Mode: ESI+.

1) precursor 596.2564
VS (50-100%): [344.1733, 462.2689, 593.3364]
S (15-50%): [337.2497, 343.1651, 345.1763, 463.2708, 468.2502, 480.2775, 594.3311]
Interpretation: [M+H]+ of C26H45NO10S2; a weak lead is 3-Sulfocholyltaurine, CC(CCC(=O)NCCS(=O)(=O)O)C1CCC2C3C(O)CC4CC(OS(=O)(=O)O)CCC4(C)C3CC(O)C12C or something close to it. RT 230 s.

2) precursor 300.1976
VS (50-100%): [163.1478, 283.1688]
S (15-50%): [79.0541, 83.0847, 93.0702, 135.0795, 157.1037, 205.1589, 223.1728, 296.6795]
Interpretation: By mass alone: 163.1478 C12H19+, 93.0702 C7H9+, 79.0541 C6H7+. No formula scored well. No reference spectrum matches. RT 310 s.

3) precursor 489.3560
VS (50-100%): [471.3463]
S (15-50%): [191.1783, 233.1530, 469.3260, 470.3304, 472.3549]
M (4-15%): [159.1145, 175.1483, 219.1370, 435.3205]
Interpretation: Best ion formula, uncertain: C30H49O5+. Estimated probability 0.87. RT 407 s.
Annotated peaks: 175.1483 = C13H19+ | 219.1370 = C14H19O2+ | 233.1530 = C15H21O2+ | 471.3463 = C30H47O4+ loss of H2O | 472.3549 = C30H48O4+•

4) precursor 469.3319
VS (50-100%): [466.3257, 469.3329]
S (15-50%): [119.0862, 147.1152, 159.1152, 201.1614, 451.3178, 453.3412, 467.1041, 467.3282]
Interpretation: Best ion formula, uncertain: C30H45O4+. Much of the strong signal is not assigned to this ion. RT 279 s.

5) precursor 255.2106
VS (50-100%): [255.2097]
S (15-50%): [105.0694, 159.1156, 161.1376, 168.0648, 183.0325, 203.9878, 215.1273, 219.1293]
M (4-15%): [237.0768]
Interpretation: Best ion formula, uncertain: C19H27+. Another ion of the same compound would help confirm this. Much of the strong signal is not assigned to this ion. RT 242 s.

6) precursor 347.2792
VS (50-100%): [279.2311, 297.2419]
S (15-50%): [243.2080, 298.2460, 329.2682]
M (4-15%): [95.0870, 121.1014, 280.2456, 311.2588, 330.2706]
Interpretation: Ion C19H39O5+, likely [M+H]+ of C19H38O5; structure open. Likely class: Fatty Acyls. Estimated probability 0.83. RT 327 s.
Annotated peaks: 121.1014 = C9H13+ | 279.2311 = C18H31O2+ loss of CH8O3 | 297.2419 = C18H33O3+ loss of CH6O2 | 311.2588 = C19H35O3+ loss of 2 H2O | 329.2682 = C19H37O4+ loss of H2O
Ranked candidates for C19H38O5 [M+H]+: methyl 11,12,13-trihydroxyoctadecanoate, CCCCCC(O)C(O)C(O)CCCCCCCCCC(=O)OC 14% | methyl 9,10,18-trihydroxyoctadecanoate, COC(=O)CCCCCCCC(O)C(O)CCCCCCCCO 9% | methyl 10,13,16-trihydroxyoctadecanoate, CCC(O)CCC(O)CCC(O)CCCCCCCCC(=O)OC 5% | methyl 9,10,12-trihydroxyoctadecanoate, CCCCCCC(O)CC(O)C(O)CCCCCCCC(=O)OC 5% | methyl 9,10,13-trihydroxyoctadecanoate, CCCCCC(O)CCC(O)C(O)CCCCCCCC(=O)OC 4% | not listed 63%

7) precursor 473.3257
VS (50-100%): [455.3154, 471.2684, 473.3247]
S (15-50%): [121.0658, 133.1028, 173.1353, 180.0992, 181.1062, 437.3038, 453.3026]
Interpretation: Precursor loses H2O to 455.3154, 2 H2O to 437.3038. No formula scored well. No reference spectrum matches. RT 244 s.

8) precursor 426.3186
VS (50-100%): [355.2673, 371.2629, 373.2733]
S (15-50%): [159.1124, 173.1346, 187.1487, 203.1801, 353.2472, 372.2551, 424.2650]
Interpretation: By mass alone: 159.1124 C7H15N2O2+. No formula scored well. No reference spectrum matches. RT 302 s.

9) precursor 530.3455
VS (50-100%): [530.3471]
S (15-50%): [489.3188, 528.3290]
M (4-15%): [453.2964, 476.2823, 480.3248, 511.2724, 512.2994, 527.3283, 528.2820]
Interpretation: Best ion formula, uncertain: C31H48NO6+. Another ion of the same compound would help confirm this. RT 275 s.

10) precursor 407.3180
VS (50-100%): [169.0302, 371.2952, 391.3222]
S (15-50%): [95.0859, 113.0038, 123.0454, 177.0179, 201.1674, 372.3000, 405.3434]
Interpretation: By mass alone: 95.0859 C7H11+. No formula scored well. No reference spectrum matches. RT 471 s.

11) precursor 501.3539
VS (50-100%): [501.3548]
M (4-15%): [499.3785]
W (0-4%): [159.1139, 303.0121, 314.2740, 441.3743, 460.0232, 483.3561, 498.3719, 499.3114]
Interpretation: Best ion formula, uncertain: C29H50NaO5+. Another ion of the same compound would help confirm this. RT 450 s.

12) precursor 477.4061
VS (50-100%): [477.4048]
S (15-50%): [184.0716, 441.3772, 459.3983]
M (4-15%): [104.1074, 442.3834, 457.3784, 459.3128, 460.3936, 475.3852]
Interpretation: By mass alone: 104.1074 C5H14NO+. No formula scored well. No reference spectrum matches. RT 255 s.

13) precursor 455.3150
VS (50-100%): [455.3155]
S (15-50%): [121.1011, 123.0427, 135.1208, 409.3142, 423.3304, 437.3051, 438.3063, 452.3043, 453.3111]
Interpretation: Ion formula C29H43O4+; adduct and structure open. RT 474 s.

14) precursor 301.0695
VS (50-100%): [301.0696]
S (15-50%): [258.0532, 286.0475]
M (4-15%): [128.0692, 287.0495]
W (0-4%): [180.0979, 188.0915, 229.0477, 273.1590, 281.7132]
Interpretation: Best ion formula, uncertain: C16H13O6+. Estimated probability 0.86. RT 254 s.
Annotated peaks: 258.0532 = C14H10O5+• | 286.0475 = C15H10O6+• | 301.0696 = precursor

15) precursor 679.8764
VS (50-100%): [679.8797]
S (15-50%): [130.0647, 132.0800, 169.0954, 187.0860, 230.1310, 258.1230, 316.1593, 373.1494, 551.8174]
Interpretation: By mass alone: 130.0647 C9H8N+. No formula scored well. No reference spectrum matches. RT 237 s.

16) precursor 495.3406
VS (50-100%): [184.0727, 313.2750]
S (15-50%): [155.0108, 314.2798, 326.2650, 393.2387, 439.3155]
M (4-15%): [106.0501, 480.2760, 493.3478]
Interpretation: By mass alone: 106.0501 C3H8NO3+. No formula scored well. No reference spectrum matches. RT 429 s.

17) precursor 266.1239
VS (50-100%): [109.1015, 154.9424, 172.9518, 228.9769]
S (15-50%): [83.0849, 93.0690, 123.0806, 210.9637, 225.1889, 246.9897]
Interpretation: No formula scored well. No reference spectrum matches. RT 450 s.

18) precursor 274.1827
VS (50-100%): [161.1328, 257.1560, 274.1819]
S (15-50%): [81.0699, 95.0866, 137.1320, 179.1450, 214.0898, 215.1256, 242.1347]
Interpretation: Best ion formula, uncertain: C14H28NO2S+. A better scan would help confirm this. RT 281 s.

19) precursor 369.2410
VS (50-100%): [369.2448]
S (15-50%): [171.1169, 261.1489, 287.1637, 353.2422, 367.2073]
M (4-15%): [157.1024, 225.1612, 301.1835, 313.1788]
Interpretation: Precursor loses C4H8 to 313.1788. By mass alone: 171.1169 C13H15+. No formula scored well. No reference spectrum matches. RT 232 s.

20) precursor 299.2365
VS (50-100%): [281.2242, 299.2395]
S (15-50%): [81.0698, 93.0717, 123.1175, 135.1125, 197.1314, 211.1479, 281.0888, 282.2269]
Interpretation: By mass alone: 81.0698 C6H9+. No formula scored well. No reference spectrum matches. RT 279 s.

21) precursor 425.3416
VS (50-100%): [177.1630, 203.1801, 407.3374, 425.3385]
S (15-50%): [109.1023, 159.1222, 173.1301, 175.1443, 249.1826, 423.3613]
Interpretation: No formula scored well. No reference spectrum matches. RT 434 s.

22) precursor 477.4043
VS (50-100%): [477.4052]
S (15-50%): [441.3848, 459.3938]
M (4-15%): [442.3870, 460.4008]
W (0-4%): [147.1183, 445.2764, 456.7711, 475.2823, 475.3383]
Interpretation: Ion C29H53N2O3+, likely [M+H]+ of C29H52N2O3; structure open. Estimated probability 0.82. RT 295 s.
Annotated peaks: 441.3848 = C29H49N2O+ loss of 2 H2O | 459.3938 = C29H51N2O2+ loss of H2O | 460.4008 = C29H52N2O2+• | 477.4052 = precursor

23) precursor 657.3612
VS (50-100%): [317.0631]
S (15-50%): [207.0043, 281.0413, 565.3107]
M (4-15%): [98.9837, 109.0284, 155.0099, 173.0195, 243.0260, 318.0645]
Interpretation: By mass alone: 109.0284 C6H5O2+. No formula scored well. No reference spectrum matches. RT 472 s.

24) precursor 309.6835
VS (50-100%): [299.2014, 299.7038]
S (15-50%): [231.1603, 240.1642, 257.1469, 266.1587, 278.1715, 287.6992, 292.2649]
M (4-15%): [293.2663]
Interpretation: No formula scored well. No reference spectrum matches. RT 495 s.

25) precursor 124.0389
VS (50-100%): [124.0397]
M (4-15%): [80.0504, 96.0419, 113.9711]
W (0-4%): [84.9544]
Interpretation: Best ion formula, uncertain: C6H6NO2+. A better scan would help confirm this. RT 275 s.

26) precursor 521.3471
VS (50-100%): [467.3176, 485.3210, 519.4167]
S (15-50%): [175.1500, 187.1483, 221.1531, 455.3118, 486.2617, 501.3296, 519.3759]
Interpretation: Ion formula C30H49O7+; adduct and structure open. RT 264 s.

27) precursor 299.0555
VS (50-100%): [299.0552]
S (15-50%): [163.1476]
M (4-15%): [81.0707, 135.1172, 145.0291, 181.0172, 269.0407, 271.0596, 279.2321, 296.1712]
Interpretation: Best ion formula, uncertain: C16H11O6+. A better scan would help confirm this. RT 308 s.

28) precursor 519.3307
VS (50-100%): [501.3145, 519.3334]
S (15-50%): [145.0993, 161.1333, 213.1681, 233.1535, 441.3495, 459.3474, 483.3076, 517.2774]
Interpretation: Best ion formula, uncertain: C30H47O7+. RT 271 s.

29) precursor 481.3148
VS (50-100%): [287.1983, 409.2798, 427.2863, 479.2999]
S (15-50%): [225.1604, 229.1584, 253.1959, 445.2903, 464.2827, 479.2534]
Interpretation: No formula scored well. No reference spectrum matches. RT 270 s.

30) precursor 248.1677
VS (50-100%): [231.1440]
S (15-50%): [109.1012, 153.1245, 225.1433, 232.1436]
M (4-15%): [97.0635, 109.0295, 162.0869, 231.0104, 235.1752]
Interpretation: No formula scored well. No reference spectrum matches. RT 243 s.

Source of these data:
Source: Mus musculus
Mass spectrometer: maXis
Treatment: saline control
Material: cecum
Data set: CalTech murine model autism study
Tags: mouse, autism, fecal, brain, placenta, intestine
